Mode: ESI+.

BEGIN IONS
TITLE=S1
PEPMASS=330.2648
116.0686 2 C5H10NO2+
130.0483 2
133.0856 2
149.0571 11
173.1125 2
270.2439 49 C16H32NO2+
271.2447 8
275.1294 2
275.1988 2
277.2173 2
293.2108 2
295.2369 2
311.2260 2
330.2641 100 precursor
END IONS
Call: Tentative composition C18H36NO4+. Confidence 0.59. Retention 3.8 min.
Structure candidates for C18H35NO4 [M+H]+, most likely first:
- 3-[2-carboxyethyl(dodecyl)amino]propanoic acid, CCCCCCCCCCCCN(CCC(=O)O)CCC(=O)O, p=0.38
- other, p=0.62

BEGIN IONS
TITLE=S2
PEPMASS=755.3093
195.1113 3
280.2659 4
313.1822 3 C13H29O8+
316.2878 7
515.2278 4
575.2422 4 C28H40NaO11+
635.2592 7 C30H44NaO13+
636.2655 4
695.2886 19
696.2817 7
697.2905 3
753.4064 3
753.4558 3
755.3086 100 precursor
END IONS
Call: Tentative composition C34H52NaO17+. Confidence 0.57. Retention 3.8 min.

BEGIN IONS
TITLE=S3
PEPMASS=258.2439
113.1321 1 C8H17+
127.0977 2
161.0968 1
173.1568 2
181.0840 1
181.1179 1
183.1280 1
183.9844 2
185.1341 1
198.2221 31 C13H28N+
199.2187 4
211.2053 2 C14H27O+
239.1997 3
258.2437 100 precursor
END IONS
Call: Tentative composition C15H32NO2+. Confidence 0.61. Retention 3.8 min.

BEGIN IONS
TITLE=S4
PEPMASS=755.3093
253.1514 3
280.2638 3
298.2783 2
316.2873 8
515.2255 2
575.2459 3 C28H40NaO11+
575.2853 2
635.2632 6
695.2928 17
696.2903 10
697.3022 4
751.4006 2
753.4268 3
755.3100 100 precursor
END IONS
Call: Tentative composition C34H52NaO17+. Confidence 0.57. Retention 3.8 min.

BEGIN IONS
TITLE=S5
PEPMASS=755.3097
253.1576 5
280.2683 2
313.1790 3
453.1973 2 C19H33O12+
575.2417 3 C28H40NaO11+
576.2548 3
635.2689 8
636.2566 3
695.2898 21
696.2902 9
697.2994 3
753.4585 2
753.5037 2
755.3082 100 precursor
END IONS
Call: Tentative composition C34H52NaO17+. Confidence 0.51. Retention 3.9 min.

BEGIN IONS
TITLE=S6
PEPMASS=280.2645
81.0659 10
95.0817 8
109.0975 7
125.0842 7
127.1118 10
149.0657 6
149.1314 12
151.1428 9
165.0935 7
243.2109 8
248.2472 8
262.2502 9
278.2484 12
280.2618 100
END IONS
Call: Tentative composition C18H34NO+. Retention 3.9 min.

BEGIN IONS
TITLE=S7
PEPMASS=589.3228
171.1029 9
213.1116 22 C11H17O4+
227.1272 57 C12H19O4+
383.2072 50 C20H31O7+
397.2255 25
401.2179 100 C20H33O8+
402.2222 25
415.2354 53
535.2949 17
553.2997 55 C29H45O10+
554.3076 17
571.3117 58 C29H47O11+
572.3118 27
587.3396 9
END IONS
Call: Tentative composition C29H49O12+. Retention 3.9 min.

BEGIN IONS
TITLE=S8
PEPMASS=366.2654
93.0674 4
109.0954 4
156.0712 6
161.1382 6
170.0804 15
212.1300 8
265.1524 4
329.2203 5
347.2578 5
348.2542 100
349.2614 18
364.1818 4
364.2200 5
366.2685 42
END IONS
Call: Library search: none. Formula: undetermined. Neutral losses: H2O to 348.2542. By mass alone: 161.1382 C6H17N4O+. Retention 3.9 min.

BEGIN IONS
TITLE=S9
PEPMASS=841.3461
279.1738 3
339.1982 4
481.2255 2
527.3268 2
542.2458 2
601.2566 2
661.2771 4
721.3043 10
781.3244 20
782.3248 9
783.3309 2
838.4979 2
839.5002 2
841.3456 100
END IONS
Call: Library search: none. Formula: undetermined. Neutral losses: C2H4O2 to 781.3244, C6H12O6 to 661.2771. Retention 3.9 min.

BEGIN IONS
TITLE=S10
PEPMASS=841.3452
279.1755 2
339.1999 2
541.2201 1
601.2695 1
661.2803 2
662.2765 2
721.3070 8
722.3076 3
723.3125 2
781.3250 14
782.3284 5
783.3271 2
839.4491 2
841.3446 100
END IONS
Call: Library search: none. Formula: undetermined. Neutral losses: C2H4O2 to 781.3250, C6H12O6 to 661.2803. Retention 3.9 min.

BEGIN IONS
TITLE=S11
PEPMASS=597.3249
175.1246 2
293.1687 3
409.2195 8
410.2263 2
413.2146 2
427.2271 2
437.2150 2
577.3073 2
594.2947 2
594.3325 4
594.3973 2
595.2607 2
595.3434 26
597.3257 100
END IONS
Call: Composition C29H50NaO11+; not identified further. This scan alone may not settle the call. Retention 4.0 min.

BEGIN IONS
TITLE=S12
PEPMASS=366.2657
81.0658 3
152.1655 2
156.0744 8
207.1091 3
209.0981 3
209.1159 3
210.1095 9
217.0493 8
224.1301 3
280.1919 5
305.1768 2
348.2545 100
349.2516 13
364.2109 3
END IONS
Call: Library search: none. Ranked ion formulas (unconfirmed): C21H36NO4+, score 0.83. If right, neutral C21H35NO4, [M+H]+. Under C21H36NO4+: fragment formulas: 348.2545 C21H34NO3+, 280.1919 C16H26NO3+, 210.1095 C11H16NO3+. Neutral losses: H2O to 348.2545. Retention 4.0 min.

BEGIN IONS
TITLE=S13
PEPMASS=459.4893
230.2478 100 C14H32NO+
231.2521 13
245.1371 2
443.2652 1
459.4887 11 precursor
END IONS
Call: Tentative composition C28H63N2O2+. This scan alone may not settle the call. Confidence 0.69. Retention 4.0 min.

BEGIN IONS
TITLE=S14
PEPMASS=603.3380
171.0999 10 C9H15O3+
189.1092 8
227.1286 49 C12H19O4+
365.1346 10
397.2209 48 C21H33O7+
398.2267 12
415.2330 100 C21H35O8+
416.2389 24
549.3063 7 C30H45O9+
567.3177 25 C30H47O10+
568.3229 12
585.3262 32 C30H49O11+
586.3328 5
587.3268 5
END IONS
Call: Tentative composition C30H51O12+. Retention 4.0 min.

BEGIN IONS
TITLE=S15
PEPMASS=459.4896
230.2482 100 C14H32NO+
231.2517 12
245.1403 1
459.4907 13 precursor
END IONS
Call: Tentative composition C28H63N2O2+. This scan alone may not settle the call. Confidence 0.69. Retention 4.0 min.

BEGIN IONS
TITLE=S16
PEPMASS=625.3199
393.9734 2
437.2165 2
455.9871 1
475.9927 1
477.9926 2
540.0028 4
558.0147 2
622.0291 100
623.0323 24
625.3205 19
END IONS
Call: Tentative composition C30H50NaO12+. Another ion of the same compound would help confirm this. Much of the strong signal is not assigned to this ion. Retention 4.0 min.

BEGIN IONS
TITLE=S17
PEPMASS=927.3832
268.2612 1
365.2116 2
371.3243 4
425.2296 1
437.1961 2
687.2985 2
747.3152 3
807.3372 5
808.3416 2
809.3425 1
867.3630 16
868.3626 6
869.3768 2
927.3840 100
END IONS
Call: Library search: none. Formula: undetermined. Neutral losses: C2H4O2 to 867.3630, C6H12O6 to 747.3152. Retention 4.0 min.

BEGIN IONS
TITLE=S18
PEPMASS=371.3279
268.2640 100 C17H34NO+
269.2677 15
270.2703 1
371.3280 13 precursor
END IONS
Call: Tentative composition C21H43N2O3+. Confidence 0.77. Retention 4.0 min.

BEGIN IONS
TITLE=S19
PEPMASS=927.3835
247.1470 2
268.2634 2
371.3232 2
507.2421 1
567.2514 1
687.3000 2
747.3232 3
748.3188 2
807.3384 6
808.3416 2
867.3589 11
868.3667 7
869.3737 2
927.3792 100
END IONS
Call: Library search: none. Formula: undetermined. Neutral losses: C2H4O2 to 867.3589, C6H12O6 to 747.3232. Retention 4.0 min.

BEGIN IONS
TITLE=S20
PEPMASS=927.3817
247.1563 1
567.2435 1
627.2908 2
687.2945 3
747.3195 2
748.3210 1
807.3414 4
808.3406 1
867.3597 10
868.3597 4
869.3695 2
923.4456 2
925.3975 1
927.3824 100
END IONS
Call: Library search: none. Formula: undetermined. Neutral losses: C2H4O2 to 867.3597, C6H12O6 to 747.3195. Retention 4.0 min.

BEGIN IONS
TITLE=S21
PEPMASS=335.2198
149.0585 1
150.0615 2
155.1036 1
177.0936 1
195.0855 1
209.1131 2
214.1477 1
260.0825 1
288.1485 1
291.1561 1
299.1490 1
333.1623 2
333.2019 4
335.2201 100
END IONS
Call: Tentative composition C18H32NaO4+. This scan alone may not settle the call. Retention 4.1 min.

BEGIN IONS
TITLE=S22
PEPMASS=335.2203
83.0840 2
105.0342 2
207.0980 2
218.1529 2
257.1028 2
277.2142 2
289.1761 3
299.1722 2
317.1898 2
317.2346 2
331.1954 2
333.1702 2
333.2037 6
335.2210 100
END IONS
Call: Composition C18H32NaO4+; not identified further. This scan alone may not settle the call. Retention 4.1 min.

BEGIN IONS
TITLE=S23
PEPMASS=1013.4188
392.2301 1
512.2717 2
533.2517 2
580.3542 1
593.2871 2
653.3018 2
705.2638 1
713.3218 1
893.3737 4
894.3682 2
953.3955 15 C44H66NaO21+
954.3956 4
955.4072 2
1013.4175 100 precursor
END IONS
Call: Tentative composition C46H70NaO23+. Confidence 0.56. Retention 4.1 min.

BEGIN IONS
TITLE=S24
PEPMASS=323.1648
107.0458 4
133.0640 8 C9H9O+
151.0738 13 C9H11O2+
161.0598 6 C10H9O2+
176.0829 25
177.0900 8 C11H13O2+
185.0938 7 C13H13O+
189.0902 6 C12H13O2+
215.1118 5
227.1025 6
229.1204 7 C15H17O2+
321.1117 12
321.2035 12
323.1646 100 precursor
END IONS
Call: Composition C21H23O3+; not identified further. This scan alone may not settle the call. Confidence 0.92. Retention 4.1 min.

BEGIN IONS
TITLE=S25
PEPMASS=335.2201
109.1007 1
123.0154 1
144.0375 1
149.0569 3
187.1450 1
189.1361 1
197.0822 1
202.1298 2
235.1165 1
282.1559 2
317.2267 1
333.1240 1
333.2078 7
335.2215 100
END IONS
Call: Tentative composition C18H32NaO4+. This scan alone may not settle the call. Retention 4.1 min.

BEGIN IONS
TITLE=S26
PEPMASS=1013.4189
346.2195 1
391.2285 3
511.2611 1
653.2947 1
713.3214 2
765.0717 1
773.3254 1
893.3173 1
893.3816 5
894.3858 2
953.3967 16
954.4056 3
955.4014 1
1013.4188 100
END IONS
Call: Tentative composition C46H70NaO23+. This scan alone may not settle the call. Confidence 0.72. Retention 4.1 min.

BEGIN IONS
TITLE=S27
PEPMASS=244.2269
81.0485 4
81.0642 3
85.0976 5
95.0814 4
145.1007 3
183.1695 9
184.1762 6
197.0511 3
214.1315 3
225.1812 3
226.2187 19
227.2016 42 C14H27O2+
228.1835 4
244.2267 100 precursor
END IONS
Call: Composition C14H30NO2+; not identified further. This scan alone may not settle the call. Confidence 0.94. Retention 4.1 min.

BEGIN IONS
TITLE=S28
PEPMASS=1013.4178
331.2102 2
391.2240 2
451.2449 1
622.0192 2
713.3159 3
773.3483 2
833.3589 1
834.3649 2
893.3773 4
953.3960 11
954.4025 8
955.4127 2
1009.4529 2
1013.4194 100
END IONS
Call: Tentative composition C46H70NaO23+. This scan alone may not settle the call. Confidence 0.72. Retention 4.1 min.

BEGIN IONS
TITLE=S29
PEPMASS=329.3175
149.0588 51
211.2058 2
226.2161 2
268.2639 100 C17H34NO+
269.2674 14
270.2703 2
300.1876 1
327.2667 2
329.3164 33 precursor
END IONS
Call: Likely N,N-dimethyl-3-(tetradecanoylamino)propan-1-amine oxide, CCCCCCCCCCCCCC(=O)NCCC[N+](C)(C)[O-] or a close isomer (C19H40N2O2, [M+H]+). Confidence 0.73. Retention 4.2 min.
Structure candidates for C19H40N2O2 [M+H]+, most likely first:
- N,N-dimethyl-3-(tetradecanoylamino)propan-1-amine oxide, CCCCCCCCCCCCCC(=O)NCCC[N+](C)(C)[O-], p=0.73
- other, p=0.27

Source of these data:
Source: Homo sapiens
Mass spectrometer: maXis
Clinical group: healthy
Material: skin
Title: DrugMetabolism
